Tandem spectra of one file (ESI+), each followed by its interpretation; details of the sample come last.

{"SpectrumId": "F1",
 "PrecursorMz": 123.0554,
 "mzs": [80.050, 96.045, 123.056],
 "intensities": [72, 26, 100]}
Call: Tentatively Nicotinamide, NC(=O)c1cccnc1 or a related isomer (C6H6N2O, [M+H]+). Likely class: Pyridines and derivatives. Estimated probability 0.57. Elutes at 11.8 min. Collision energy 35.
Candidates for C6H6N2O [M+H]+, with the chance of each: Nicotinamide, NC(=O)c1cccnc1 (44%); Isonicotinamide, NC(=O)c1ccncc1 (8%); not listed (48%)
Peak assignments: 80.050 = C5H6N+; 96.045 = C5H6NO+; 123.056 = C6H7N2O+ (precursor)

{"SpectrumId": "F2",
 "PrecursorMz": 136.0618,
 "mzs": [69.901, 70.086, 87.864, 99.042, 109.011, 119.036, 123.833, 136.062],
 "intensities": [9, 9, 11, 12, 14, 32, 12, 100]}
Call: Ion formula C5H6N5+; adduct and structure open. The spectrum may be mixed. Elutes at 11.8 min. Collision energy 35.

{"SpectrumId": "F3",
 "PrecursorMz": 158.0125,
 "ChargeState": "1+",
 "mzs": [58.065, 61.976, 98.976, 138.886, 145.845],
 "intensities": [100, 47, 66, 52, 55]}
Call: Likely inorganic or metal-containing ion. Estimated probability 0.65. Elutes at 11.8 min. Collision energy 35.

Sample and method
Organism or sample type: Vibrio cholerae
Acquired on: Thermo Fusion Orbitrap
Sample: strain: N16961 background; method: hilic pos; material: bacterial cells
Project: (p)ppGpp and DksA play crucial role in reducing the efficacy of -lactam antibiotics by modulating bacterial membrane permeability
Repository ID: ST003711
